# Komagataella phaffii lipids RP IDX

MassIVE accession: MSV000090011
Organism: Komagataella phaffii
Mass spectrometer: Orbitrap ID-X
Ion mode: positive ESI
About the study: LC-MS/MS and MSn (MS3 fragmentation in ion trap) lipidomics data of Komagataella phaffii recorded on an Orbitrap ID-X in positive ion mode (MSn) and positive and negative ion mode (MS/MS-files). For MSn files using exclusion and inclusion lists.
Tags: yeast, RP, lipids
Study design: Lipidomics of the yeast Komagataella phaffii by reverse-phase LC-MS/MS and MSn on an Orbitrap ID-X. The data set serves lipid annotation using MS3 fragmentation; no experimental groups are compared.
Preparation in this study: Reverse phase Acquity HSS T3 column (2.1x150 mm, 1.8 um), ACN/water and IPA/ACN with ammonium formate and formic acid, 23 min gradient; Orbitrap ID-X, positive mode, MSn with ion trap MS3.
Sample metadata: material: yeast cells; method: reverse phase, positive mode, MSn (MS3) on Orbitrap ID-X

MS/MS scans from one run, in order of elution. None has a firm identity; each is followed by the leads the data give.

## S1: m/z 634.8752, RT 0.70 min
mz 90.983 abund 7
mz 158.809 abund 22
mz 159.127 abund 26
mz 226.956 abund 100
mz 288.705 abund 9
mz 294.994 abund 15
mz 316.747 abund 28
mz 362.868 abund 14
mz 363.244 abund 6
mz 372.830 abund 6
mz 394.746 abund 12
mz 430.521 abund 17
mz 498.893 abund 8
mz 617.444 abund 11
Likely inorganic or metal-containing ion.

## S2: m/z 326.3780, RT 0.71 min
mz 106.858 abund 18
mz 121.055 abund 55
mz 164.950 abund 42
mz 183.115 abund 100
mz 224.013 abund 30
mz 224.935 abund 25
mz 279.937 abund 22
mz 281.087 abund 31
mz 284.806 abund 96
Best ion formula, uncertain: C22H48N+. Much of the strong signal is not assigned to this ion.

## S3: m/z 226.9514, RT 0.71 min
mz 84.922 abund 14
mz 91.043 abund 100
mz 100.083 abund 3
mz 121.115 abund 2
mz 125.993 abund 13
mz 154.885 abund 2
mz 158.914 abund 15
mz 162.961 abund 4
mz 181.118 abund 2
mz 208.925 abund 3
Likely inorganic or metal-containing ion. A better scan would help confirm this.

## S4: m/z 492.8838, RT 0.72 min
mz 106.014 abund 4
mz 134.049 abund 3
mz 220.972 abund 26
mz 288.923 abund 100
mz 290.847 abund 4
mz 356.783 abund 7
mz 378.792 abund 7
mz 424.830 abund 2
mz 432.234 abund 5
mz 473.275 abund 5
Likely inorganic or metal-containing ion.

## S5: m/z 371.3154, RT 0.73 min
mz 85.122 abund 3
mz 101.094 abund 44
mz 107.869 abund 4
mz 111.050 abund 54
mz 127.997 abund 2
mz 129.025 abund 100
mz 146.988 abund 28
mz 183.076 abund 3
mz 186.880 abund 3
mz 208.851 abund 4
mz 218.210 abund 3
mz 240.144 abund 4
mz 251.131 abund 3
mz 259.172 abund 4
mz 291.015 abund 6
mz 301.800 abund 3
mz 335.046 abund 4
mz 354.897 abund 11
Ion formula C22H43O4+; adduct and structure open. A better scan would help confirm this. Much of the strong signal is not assigned to this ion.

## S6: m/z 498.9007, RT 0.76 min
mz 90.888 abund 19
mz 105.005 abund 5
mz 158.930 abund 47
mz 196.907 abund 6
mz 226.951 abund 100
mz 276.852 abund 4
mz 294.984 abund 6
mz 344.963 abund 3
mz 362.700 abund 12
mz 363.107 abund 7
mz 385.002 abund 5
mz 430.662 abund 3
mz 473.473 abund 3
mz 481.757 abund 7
Likely inorganic or metal-containing ion.

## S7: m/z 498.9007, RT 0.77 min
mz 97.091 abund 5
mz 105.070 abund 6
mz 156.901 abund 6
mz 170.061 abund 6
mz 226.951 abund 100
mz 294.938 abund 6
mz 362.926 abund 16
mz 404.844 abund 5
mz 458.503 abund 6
Likely inorganic or metal-containing ion.

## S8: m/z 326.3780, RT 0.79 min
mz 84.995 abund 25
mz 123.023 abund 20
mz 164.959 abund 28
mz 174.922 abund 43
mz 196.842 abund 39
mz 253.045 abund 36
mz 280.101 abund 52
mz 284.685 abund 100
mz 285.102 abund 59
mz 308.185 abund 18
Best ion formula, uncertain: C22H48N+. Much of the strong signal is not assigned to this ion.

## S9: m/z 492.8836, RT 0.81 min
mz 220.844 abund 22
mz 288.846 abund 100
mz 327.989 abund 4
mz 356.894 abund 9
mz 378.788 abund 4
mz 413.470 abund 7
Likely inorganic or metal-containing ion.

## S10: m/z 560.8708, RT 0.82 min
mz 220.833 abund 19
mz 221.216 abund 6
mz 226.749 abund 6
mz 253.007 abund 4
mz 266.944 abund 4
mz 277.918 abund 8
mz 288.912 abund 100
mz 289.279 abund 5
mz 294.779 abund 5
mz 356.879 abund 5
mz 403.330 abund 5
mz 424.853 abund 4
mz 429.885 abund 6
Likely inorganic or metal-containing ion.

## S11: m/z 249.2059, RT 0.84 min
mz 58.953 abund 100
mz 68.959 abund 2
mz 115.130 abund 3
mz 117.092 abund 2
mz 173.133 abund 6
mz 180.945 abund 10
Ion formula C13H29O4+; adduct and structure open. A better scan would help confirm this. Much of the strong signal is not assigned to this ion.

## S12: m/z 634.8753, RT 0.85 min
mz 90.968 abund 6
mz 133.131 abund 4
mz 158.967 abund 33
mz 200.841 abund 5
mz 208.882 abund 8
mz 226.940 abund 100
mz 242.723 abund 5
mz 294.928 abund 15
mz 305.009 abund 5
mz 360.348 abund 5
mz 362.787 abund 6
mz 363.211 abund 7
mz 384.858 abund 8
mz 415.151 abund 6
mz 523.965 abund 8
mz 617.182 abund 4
Likely inorganic or metal-containing ion.

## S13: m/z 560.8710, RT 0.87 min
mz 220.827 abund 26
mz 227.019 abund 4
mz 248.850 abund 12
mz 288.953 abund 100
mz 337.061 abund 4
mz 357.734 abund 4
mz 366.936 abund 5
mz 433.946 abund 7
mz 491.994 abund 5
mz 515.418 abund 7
Likely inorganic or metal-containing ion.

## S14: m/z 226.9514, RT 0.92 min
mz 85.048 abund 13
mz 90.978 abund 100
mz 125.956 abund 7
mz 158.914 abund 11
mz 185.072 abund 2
Likely inorganic or metal-containing ion.

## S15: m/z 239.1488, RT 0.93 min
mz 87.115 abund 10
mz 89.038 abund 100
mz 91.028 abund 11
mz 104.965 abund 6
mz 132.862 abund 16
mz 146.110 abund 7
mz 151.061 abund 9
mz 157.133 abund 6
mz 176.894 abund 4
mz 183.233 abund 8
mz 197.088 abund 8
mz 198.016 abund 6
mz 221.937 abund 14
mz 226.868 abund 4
Low-mass fragments fit 157.133 C8H17N2O+, 151.061 C6H7N4O+. Formula candidates: C10H23O6+ (21% of fragment height).

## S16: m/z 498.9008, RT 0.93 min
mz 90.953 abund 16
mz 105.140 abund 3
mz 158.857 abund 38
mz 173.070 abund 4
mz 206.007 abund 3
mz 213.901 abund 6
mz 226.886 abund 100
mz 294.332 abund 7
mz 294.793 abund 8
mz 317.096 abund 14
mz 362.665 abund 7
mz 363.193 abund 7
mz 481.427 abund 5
Likely inorganic or metal-containing ion.

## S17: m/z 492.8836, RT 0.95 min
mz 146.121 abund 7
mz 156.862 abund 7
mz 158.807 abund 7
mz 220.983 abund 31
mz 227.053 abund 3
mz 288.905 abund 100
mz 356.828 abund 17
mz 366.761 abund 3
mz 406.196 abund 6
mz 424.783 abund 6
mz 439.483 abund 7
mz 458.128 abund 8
Likely inorganic or metal-containing ion.

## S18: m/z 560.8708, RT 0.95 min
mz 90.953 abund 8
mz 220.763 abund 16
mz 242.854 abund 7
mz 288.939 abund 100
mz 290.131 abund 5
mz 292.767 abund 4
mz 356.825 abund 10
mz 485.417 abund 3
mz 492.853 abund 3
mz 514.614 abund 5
Likely inorganic or metal-containing ion.

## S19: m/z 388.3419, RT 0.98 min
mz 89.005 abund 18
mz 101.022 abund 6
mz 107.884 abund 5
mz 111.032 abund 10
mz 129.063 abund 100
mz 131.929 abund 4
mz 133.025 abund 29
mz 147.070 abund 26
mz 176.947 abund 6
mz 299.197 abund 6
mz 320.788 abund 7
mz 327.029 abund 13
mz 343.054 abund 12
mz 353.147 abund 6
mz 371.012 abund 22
Best ion formula, uncertain: C22H46NO4+. A better scan would help confirm this. Much of the strong signal is not assigned to this ion.

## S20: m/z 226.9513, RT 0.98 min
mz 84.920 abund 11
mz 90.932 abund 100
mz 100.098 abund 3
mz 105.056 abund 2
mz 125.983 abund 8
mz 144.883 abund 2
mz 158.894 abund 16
Likely inorganic or metal-containing ion.

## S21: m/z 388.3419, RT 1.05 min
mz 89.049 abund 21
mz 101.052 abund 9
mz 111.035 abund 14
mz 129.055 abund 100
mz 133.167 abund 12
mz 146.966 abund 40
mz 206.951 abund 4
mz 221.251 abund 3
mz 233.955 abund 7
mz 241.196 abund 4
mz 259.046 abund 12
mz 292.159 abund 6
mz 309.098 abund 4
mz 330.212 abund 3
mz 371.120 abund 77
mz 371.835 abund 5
Best ion formula, uncertain: C22H46NO4+. Much of the strong signal is not assigned to this ion.

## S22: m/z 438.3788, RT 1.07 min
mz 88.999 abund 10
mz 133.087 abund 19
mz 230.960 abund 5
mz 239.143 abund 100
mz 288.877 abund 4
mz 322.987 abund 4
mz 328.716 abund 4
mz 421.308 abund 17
Best ion formula, uncertain: C23H52NO6+.

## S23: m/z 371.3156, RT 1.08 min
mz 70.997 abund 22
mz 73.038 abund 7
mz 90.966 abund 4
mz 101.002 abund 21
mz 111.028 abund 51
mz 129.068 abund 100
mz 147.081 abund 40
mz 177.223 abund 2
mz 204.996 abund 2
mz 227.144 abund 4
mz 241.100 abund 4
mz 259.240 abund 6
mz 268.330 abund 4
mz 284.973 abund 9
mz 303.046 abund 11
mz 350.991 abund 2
Best ion formula, uncertain: C22H43O4+. This ion alone may not settle the call. Much of the strong signal is not assigned to this ion.

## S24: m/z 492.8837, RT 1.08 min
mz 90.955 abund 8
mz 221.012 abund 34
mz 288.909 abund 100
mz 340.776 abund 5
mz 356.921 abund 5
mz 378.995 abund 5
Likely inorganic or metal-containing ion.

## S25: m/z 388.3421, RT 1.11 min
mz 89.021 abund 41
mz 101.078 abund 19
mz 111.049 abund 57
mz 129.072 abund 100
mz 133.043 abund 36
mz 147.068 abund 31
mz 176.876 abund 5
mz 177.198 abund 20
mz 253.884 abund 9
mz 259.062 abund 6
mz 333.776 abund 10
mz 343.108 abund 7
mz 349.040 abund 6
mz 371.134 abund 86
Best ion formula, uncertain: C22H46NO4+. A better scan would help confirm this. Much of the strong signal is not assigned to this ion.
